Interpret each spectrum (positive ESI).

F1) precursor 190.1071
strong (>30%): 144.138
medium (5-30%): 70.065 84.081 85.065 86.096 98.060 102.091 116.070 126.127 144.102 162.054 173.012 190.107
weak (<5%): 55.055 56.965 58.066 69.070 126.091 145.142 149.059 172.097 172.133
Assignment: Composition C8H16NO4+; not identified further. Some main peaks are unassigned, so the spectrum may be mixed. RT = 0.5 min

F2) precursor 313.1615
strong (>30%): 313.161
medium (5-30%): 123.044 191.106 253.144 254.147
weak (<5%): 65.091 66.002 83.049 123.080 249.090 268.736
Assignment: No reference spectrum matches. No formula scored well. By mass alone: 123.080 C8H11O+, 83.049 C5H7O+. RT = 2.0 min

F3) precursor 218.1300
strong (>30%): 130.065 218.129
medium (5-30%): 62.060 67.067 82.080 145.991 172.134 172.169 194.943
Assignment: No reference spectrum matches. No formula scored well. By mass alone: 130.065 C9H8N+, 62.060 C2H8NO+. RT = 1.0 min

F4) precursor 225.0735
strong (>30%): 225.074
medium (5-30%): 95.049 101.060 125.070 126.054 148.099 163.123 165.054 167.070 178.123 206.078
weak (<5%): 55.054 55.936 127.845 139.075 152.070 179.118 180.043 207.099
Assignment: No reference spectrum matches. No formula scored well. Mass differences fit C2H4O2 to 165.054. By mass alone: 152.070 C8H10NO2+, 101.060 C5H9O2+, 95.049 C6H7O+, 55.054 C4H7+. RT = 0.7 min

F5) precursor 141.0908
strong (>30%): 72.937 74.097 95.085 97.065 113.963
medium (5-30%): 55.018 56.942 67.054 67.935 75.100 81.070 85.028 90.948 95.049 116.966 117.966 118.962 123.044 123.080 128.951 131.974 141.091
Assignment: Composition C8H13O2+; not identified further. RT = 1.1 min

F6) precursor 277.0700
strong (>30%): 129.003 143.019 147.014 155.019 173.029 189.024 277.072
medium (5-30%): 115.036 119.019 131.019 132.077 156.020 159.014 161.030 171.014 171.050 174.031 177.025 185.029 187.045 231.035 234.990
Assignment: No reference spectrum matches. No formula scored well. RT = 0.3 min

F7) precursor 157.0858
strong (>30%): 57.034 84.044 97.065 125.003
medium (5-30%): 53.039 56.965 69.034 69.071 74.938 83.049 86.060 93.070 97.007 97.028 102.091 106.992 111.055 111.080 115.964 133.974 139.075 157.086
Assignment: Best ion formula, uncertain: C8H13O3+. Some main peaks are unassigned, so the spectrum may be mixed. RT = 1.1 min

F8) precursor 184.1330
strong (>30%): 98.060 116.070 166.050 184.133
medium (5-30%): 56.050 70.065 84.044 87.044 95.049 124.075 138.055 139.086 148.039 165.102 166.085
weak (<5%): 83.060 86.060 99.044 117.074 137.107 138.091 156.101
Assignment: Ion C10H18NO2+, likely [M+H]+ of C10H17NO2; structure open. RT = 0.5 min.
Fragment ions: 56.050 C3H6N+; 70.065 C4H8N+; 84.044 C4H6NO+; 87.044 C4H7O2+ (loss of C6H11N); 95.049 C6H7O+ (loss of C4H11NO); 98.060 C5H8NO+ (loss of C5H10O); 116.070 C5H10NO2+ (loss of C5H8); 124.075 C7H10NO+ (loss of C3H8O); 184.133 C10H18NO2+ (precursor)

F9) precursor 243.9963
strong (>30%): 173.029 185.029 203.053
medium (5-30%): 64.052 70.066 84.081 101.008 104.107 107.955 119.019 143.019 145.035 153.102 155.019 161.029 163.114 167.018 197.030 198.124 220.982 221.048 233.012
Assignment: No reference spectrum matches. No formula scored well. RT = 0.2 min

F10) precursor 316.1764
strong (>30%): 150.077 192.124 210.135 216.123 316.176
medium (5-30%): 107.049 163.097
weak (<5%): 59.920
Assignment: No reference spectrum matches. Ranked ion formulas (unconfirmed): C16H22N5O2+, score 0.81. If right, neutral C16H21N5O2, [M+H]+. Under C16H22N5O2+: main product ions: 216.123 C11H14N5+, 210.135 C9H16N5O+, 192.124 C9H14N5+, 163.097 C8H11N4+, 150.077 C6H8N5+, 107.049 C7H7O+. RT = 1.6 min

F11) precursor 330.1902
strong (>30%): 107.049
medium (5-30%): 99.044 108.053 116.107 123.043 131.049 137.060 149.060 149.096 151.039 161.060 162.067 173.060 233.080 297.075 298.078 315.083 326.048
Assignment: Best ion formula, uncertain: C16H28NO6+. RT = 2.6 min.
Fragment ions: 99.044 C5H7O2+; 107.049 C7H7O+; 123.043 C7H7O2+; 131.049 C9H7O+; 137.060 C8H9O2+; 149.060 C9H9O2+; 149.096 C10H13O+; 151.039 C8H7O3+; 161.060 C10H9O2+; 162.067 C10H10O2+•; 173.060 C11H9O2+

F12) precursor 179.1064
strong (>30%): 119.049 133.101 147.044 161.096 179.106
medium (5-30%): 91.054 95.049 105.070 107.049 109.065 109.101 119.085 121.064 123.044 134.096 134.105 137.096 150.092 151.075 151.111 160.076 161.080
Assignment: Composition C11H15O2+; not identified further. RT = 1.8 min.
Fragment ions: 91.054 C7H7+ (loss of C4H8O2); 95.049 C6H7O+ (loss of C5H8O); 105.070 C8H9+ (loss of C3H6O2); 107.049 C7H7O+ (loss of C4H8O); 109.065 C7H9O+ (loss of C4H6O); 109.101 C8H13+ (loss of C3H2O2); 119.049 C8H7O+ (loss of C3H8O); 119.085 C9H11+ (loss of C2H4O2); 121.064 C8H9O+ (loss of C3H6O); 123.044 C7H7O2+ (loss of C4H8); 133.101 C10H13+ (loss of CH2O2); 137.096 C9H13O+ (loss of C2H2O); 151.075 C9H11O2+ (loss of C2H4); 151.111 C10H15O+ (loss of CO); 161.096 C11H13O+ (loss of H2O); 179.106 C11H15O2+ (precursor)

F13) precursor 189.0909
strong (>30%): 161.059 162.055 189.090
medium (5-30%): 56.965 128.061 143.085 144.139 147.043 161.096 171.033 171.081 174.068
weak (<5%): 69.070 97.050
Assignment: Best ion formula, uncertain: C12H13O2+. RT = 0.7 min

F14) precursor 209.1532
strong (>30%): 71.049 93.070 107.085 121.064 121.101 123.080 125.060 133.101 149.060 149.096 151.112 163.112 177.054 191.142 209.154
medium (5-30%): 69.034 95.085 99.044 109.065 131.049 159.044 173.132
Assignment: Composition C13H21O2+; not identified further. RT = 2.6 min.
Fragment ions: 69.034 C4H5O+; 71.049 C4H7O+; 93.070 C7H9+; 95.085 C7H11+; 99.044 C5H7O2+; 107.085 C8H11+; 109.065 C7H9O+; 121.064 C8H9O+ (loss of C5H12O); 121.101 C9H13+ (loss of C4H8O2); 123.080 C8H11O+ (loss of C5H10O); 125.060 C7H9O2+ (loss of C6H12); 133.101 C10H13+ (loss of C3H8O2); 149.096 C10H13O+ (loss of C3H8O); 151.112 C10H15O+ (loss of C3H6O); 163.112 C11H15O+ (loss of C2H6O); 173.132 C13H17+ (loss of 2 H2O); 191.142 C13H19O+ (loss of H2O); 209.154 C13H21O2+ (precursor)

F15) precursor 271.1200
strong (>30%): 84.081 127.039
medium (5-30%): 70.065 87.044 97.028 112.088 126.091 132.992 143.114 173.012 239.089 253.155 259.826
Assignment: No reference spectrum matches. No formula scored well. By mass alone: 126.091 C7H12NO+, 87.044 C4H7O2+, 84.081 C5H10N+, 70.065 C4H8N+. RT = 0.5 min

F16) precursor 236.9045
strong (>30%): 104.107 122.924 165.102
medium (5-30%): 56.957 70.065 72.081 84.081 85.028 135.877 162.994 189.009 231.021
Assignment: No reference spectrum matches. No formula scored well. RT = 0.2 min

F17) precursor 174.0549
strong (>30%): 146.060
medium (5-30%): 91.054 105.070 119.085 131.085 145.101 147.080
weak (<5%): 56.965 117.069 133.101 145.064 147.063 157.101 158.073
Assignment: Best ion formula, uncertain: C10H8NO2+. This ion alone may not settle the call. RT = 2.4 min.
Fragment ions: 91.054 C7H7+ (loss of C3HNO2); 146.060 C9H8NO+ (loss of CO)

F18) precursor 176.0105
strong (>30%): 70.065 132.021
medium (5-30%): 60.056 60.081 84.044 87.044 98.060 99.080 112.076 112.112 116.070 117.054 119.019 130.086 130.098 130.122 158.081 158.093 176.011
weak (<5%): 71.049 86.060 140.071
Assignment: Best ion formula, uncertain: C7H7KNO2+. This ion alone may not settle the call. RT = 0.3 min

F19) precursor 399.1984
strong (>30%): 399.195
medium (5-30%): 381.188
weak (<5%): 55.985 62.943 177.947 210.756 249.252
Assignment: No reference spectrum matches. Ranked ion formulas (unconfirmed): C18H32NaO8+, score 0.30. Mass differences fit H2O to 381.188. RT = 2.6 min

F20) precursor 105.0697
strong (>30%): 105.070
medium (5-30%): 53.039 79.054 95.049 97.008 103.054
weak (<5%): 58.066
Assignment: Composition C8H9+; not identified further. RT = 1.6 min

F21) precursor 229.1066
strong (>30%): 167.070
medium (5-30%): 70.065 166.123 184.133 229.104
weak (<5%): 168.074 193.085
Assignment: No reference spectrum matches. No formula scored well. By mass alone: 166.123 C10H16NO+, 70.065 C4H8N+. RT = 0.8 min

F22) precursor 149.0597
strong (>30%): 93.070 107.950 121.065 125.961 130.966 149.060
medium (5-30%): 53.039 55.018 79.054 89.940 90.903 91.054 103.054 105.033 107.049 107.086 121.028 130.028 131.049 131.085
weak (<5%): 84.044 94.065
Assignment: Best ion formula, uncertain: C9H9O2+. RT = 0.7 min.
Fragment ions: 53.039 C4H5+ (loss of C5H4O2); 55.018 C3H3O+ (loss of C6H6O); 79.054 C6H7+ (loss of C3H2O2); 91.054 C7H7+ (loss of C2H2O2); 93.070 C7H9+ (loss of C2O2); 103.054 C8H7+ (loss of CH2O2); 105.033 C7H5O+ (loss of C2H4O); 107.049 C7H7O+ (loss of C2H2O); 121.028 C7H5O2+ (loss of C2H4); 121.065 C8H9O+ (loss of CO); 131.049 C9H7O+ (loss of H2O); 149.060 C9H9O2+ (precursor)

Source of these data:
Sample origin: Homo sapiens
Instrument: Q Exactive
Study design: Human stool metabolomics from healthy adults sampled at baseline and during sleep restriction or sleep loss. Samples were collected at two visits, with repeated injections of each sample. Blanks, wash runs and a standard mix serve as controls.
Run details: material: stool; extract: ethanol-water (9:1); treatment: sleep restriction/sleep loss; method: C18 reverse phase, positive mode, Q Exactive; time: visit 2
Data set: ONR Primary - Stool
Tags: metabolomics, GNPS, Humans, Sleep
MassIVE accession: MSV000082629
